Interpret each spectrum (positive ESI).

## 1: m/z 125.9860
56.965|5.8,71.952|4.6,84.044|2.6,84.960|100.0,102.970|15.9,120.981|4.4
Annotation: Probably not a sample metabolite as such: calcium adduct ion, CaC3H4NO2+. RT 364 s.

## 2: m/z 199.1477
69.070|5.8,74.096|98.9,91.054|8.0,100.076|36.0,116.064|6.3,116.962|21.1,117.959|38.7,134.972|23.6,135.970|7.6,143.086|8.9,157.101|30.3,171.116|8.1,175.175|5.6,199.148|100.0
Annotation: Tentative composition C15H19+. Much of the strong signal is not assigned to this ion. RT 368 s.

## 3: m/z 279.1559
56.903|3.9,67.055|6.4 (C5H7+),68.954|4.2,80.948|22.2,81.070|26.6 (C6H9+ (loss of C8H15NaO4)),90.977|5.2,95.085|22.6 (C7H11+ (loss of C7H13NaO4)),109.101|10.5 (C8H13+ (loss of C6H11NaO4)),279.156|100.0 (C14H24NaO4+ (precursor))
Annotation: Tentative composition C14H24NaO4+. Another ion of the same compound would help confirm this. RT 369 s.

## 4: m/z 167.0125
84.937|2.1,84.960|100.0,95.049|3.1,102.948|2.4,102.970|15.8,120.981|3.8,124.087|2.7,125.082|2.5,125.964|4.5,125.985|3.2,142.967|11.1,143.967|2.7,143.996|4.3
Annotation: Likely inorganic or metal-containing ion. RT 377 s.

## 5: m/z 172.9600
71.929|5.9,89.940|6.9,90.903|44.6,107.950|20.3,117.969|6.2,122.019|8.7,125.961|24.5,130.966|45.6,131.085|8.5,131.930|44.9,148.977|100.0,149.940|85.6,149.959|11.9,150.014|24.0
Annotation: Likely inorganic or metal-containing ion. RT 377 s.

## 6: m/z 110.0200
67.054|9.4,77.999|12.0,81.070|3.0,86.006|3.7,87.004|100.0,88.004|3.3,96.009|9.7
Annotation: Probably not a sample metabolite as such: magnesium adduct ion, MgC2H4N3O+. This scan alone may not settle the call. RT 382 s.

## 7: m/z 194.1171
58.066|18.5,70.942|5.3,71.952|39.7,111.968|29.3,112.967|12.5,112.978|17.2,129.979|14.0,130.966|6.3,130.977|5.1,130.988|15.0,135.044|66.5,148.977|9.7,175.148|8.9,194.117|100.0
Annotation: Ion C11H16NO2+, likely [M]+ of C11H16NO2; structure open. RT 382 s.

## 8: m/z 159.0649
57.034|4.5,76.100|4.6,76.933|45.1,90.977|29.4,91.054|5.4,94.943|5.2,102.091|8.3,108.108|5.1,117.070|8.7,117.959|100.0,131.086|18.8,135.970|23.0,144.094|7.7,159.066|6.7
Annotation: Likely inorganic or metal-containing ion. This scan alone may not settle the call. RT 383 s.

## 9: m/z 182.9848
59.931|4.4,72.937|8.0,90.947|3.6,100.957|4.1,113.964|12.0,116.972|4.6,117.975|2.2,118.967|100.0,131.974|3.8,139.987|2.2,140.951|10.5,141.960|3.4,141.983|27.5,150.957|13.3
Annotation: Likely inorganic or metal-containing ion. RT 384 s.

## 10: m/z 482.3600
60.081|3.2,63.091|3.1,73.880|3.5,86.096|4.8 (C5H12N+),101.966|3.5,104.107|100.0 (C5H14NO+),184.073|16.6 (C5H15NO4P+),186.129|4.0,241.056|4.1,359.371|4.1
Annotation: Likely the lipid LPC O-16:0 (C24H52NO6P, [M+H]+). RT 385 s.

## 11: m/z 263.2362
67.054|28.2 (C5H7+ (loss of C13H24O)),81.070|59.3 (C6H9+ (loss of C12H22O)),83.086|14.1 (C6H11+ (loss of C12H20O)),93.070|22.1 (C7H9+ (loss of C11H22O)),95.085|54.6 (C7H11+ (loss of C11H20O)),107.085|13.7 (C8H11+ (loss of C10H20O)),109.101|42.6 (C8H13+ (loss of C10H18O)),121.101|28.4 (C9H13+ (loss of C9H18O)),123.117|18.1 (C9H15+ (loss of C9H16O)),133.101|20.2 (C10H13+ (loss of C8H18O)),135.117|16.8 (C10H15+ (loss of C8H16O)),147.117|14.3 (C11H15+ (loss of C7H16O)),245.226|43.2 (C18H29+ (loss of H2O)),263.236|100.0 (C18H31O+ (precursor))
Annotation: The ion is C18H31O+. Class: Fatty Acyls. RT 386 s.

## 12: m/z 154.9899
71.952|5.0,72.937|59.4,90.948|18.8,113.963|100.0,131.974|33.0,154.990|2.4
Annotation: Likely inorganic or metal-containing ion. RT 390 s.

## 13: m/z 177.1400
54.933|2.2,54.974|2.2,58.066|2.3 (C3H8N+ (loss of C8H9N)),70.942|2.8,81.070|5.0 (C6H9+ (loss of C5H8N2)),96.076|2.4,107.085|5.0 (C8H11+ (loss of C3H6N2)),119.049|14.6,121.101|6.3 (C9H13+ (loss of C2H4N2)),134.096|32.0 (C9H12N+ (loss of C2H5N)),135.118|2.4,153.937|3.4,177.138|100.0 (C11H17N2+ (precursor))
Annotation: Ion C11H17N2+, likely [M+H]+ of C11H16N2; structure open. RT 391 s.

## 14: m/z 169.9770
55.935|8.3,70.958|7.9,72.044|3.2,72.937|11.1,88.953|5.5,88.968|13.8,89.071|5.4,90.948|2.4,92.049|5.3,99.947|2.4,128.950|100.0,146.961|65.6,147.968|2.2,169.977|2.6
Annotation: Likely inorganic or metal-containing ion. RT 391 s.

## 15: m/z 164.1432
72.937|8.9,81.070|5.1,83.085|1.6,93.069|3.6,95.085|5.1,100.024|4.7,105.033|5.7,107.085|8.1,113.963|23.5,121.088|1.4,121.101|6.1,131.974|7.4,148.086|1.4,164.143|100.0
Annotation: Likely inorganic or metal-containing ion. This scan alone may not settle the call. RT 395 s.

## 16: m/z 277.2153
67.054|12.8 (C5H7+),69.070|13.4 (C5H9+),79.055|13.5 (C6H7+ (loss of C12H22O2)),81.070|30.9 (C6H9+ (loss of C12H20O2)),83.086|11.3 (C6H11+ (loss of C12H18O2)),93.070|42.6 (C7H9+ (loss of C11H20O2)),95.086|23.0 (C7H11+ (loss of C11H18O2)),107.086|27.3 (C8H11+ (loss of C10H18O2)),109.102|13.0 (C8H13+ (loss of C10H16O2)),121.101|11.1 (C9H13+ (loss of C9H16O2)),135.117|12.6 (C10H15+ (loss of C8H14O2)),149.132|11.1 (C11H17+ (loss of C7H12O2)),163.149|11.6 (C12H19+ (loss of C6H10O2)),277.217|100.0 (C18H29O2+ (precursor))
Annotation: Likely the lipid FA 18:3;O (C18H30O3, [M+H-H2O]+). RT 396 s.

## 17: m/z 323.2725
81.070|4.3 (C6H9+),83.085|3.3 (C6H11+),95.086|4.3 (C7H11+),107.085|4.0 (C8H11+),109.101|4.6 (C8H13+),121.101|3.1 (C9H13+),147.117|3.6 (C11H15+ (loss of C13H20)),149.132|3.4 (C11H17+ (loss of C13H18)),159.117|7.7 (C12H15+ (loss of C12H20)),161.132|9.0 (C12H17+ (loss of C12H18)),187.148|9.1 (C14H19+ (loss of C10H16)),213.163|11.1 (C16H21+ (loss of C8H14)),227.180|3.8 (C17H23+ (loss of C7H12)),323.273|100.0 (C24H35+ (precursor))
Annotation: Tentative composition C24H35+. RT 397 s.

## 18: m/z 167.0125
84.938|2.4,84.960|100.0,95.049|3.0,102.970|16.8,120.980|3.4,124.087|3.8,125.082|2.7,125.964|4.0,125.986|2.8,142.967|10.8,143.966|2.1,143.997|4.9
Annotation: Likely inorganic or metal-containing ion. RT 399 s.

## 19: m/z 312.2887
60.045|51.5 (C2H6NO+),67.055|8.7 (C5H7+),69.070|9.6 (C5H9+),81.070|22.9 (C6H9+),83.086|6.0 (C6H11+),95.085|28.6 (C7H11+),109.101|7.6 (C8H13+),123.118|4.6,248.902|5.5,250.823|4.7,252.269|19.5 (C17H34N+ (loss of C2H4O2)),270.280|15.9,294.280|14.5 (C19H36NO+ (loss of H2O)),312.289|100.0 (C19H38NO2+ (precursor))
Annotation: A weak lead: Cer 19:0;O2, C19H39NO3, [M+H-H2O]+. RT 399 s.

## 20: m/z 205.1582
81.070|21.8 (C6H9+ (loss of C8H12O)),95.085|33.1 (C7H11+ (loss of C7H10O)),107.085|20.1 (C8H11+ (loss of C6H10O)),109.101|31.3 (C8H13+ (loss of C6H8O)),113.963|88.0,121.101|20.4 (C9H13+ (loss of C5H8O)),131.085|19.9 (C10H11+ (loss of C4H10O)),131.974|38.4,135.117|21.4 (C10H15+ (loss of C4H6O)),145.101|28.8 (C11H13+ (loss of C3H8O)),149.132|22.4 (C11H17+ (loss of C3H4O)),161.132|30.5 (C12H17+ (loss of C2H4O)),187.148|64.7 (C14H19+ (loss of H2O)),205.157|100.0 (C14H21O+ (precursor))
Annotation: The ion is C14H21O+. RT 404 s.
Structure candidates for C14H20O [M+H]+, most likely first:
  2-Benzylidene-1-heptanol, CCCCCC(=Cc1ccccc1)CO, p=0.12
  other, p=0.88

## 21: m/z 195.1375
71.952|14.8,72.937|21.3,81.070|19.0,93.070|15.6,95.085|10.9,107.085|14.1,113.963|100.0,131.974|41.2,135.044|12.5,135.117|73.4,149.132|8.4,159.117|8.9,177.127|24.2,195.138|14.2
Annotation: Ion C12H19O2+, likely [M+H]+ of C12H18O2; structure open. Much of the strong signal is not assigned to this ion. RT 404 s.

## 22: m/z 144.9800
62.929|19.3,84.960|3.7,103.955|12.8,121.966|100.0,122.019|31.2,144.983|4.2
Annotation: Likely inorganic or metal-containing ion. RT 410 s.

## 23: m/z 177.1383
58.065|3.3 (C3H8N+ (loss of C8H9N)),81.070|3.0 (C6H9+ (loss of C5H8N2)),88.021|2.5,93.070|5.2 (C7H9+ (loss of C4H8N2)),95.085|4.8 (C7H11+ (loss of C4H6N2)),98.968|2.3,107.085|5.7 (C8H11+ (loss of C3H6N2)),111.968|3.5,119.049|12.2,121.101|11.7 (C9H13+ (loss of C2H4N2)),134.096|33.7 (C9H12N+ (loss of C2H5N)),135.116|3.1 (C10H15+ (loss of CH2N2)),159.116|4.2,177.138|100.0 (C11H17N2+ (precursor))
Annotation: Ion C11H17N2+, likely [M+H]+ of C11H16N2; structure open. RT 413 s.
Structure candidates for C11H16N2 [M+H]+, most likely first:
  1-(3-Methylphenyl)piperazine, Cc1cccc(N2CCNCC2)c1, p=0.10
  1-(4-methylphenyl)piperazine, Cc1ccc(N2CCNCC2)cc1, p=0.06
  Ortho-Methylphenylpiperazine, Cc1ccccc1N1CCNCC1, p=0.04
  other, p=0.80

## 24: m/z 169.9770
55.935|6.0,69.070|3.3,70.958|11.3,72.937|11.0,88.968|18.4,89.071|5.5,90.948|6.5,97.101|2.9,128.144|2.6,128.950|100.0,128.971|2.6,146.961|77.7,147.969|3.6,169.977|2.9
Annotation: Likely inorganic or metal-containing ion. RT 416 s.

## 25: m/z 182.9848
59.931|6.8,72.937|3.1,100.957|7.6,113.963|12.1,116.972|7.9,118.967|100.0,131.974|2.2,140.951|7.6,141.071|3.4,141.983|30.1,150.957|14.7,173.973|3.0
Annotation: Likely inorganic or metal-containing ion. RT 417 s.

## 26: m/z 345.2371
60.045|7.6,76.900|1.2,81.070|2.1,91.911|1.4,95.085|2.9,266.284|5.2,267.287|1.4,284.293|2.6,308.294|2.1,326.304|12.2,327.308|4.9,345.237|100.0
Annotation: Fragments with one fitting formula: 95.085 C7H11+, 81.070 C6H9+, 60.045 C2H6NO+. No formula scored well. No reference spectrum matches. RT 417 s.

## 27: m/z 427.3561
95.085|10.1 (C7H11+),107.085|4.8 (C8H11+),109.101|4.5 (C8H13+),119.085|3.8 (C9H11+),121.101|3.8 (C9H13+),133.101|4.4 (C10H13+),135.116|4.2 (C10H15+),189.163|8.9 (C14H21+),203.179|8.1 (C15H23+),207.174|10.9 (C14H23O+),331.263|9.6 (C22H35O2+ (loss of C7H12)),357.279|11.8 (C24H37O2+ (loss of C5H10)),409.347|3.9 (C29H45O+ (loss of H2O)),427.357|100.0 (C29H47O2+ (precursor))
Annotation: The ion is C29H47O2+. This scan alone may not settle the call. RT 418 s.

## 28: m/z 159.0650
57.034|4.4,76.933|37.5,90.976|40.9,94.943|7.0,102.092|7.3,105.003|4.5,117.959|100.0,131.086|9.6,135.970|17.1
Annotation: Likely inorganic or metal-containing ion. RT 419 s.

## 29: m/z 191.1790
69.070|6.6 (C5H9+ (loss of C9H14)),81.070|9.5 (C6H9+ (loss of C8H14)),93.070|11.3 (C7H9+ (loss of C7H14)),95.085|45.4 (C7H11+ (loss of C7H12)),107.086|23.8 (C8H11+ (loss of C6H12)),109.101|28.8 (C8H13+ (loss of C6H10)),121.101|57.4 (C9H13+ (loss of C5H10)),134.096|8.2,135.116|45.4 (C10H15+ (loss of C4H8)),148.112|94.2,149.024|11.2,149.132|13.3 (C11H17+ (loss of C3H6)),174.128|14.6,191.179|100.0 (C14H23+ (precursor))
Annotation: The ion is C14H23+. RT 421 s.

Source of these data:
Organism: Rattus
Instrument: Q Exactive
Preparation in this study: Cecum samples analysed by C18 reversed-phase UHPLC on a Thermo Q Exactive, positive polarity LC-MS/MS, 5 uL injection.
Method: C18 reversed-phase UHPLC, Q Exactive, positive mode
Material: cecum
Study: SEED - Rat Cecum
Tags: SEED, CMI, rat, cecum
Accession: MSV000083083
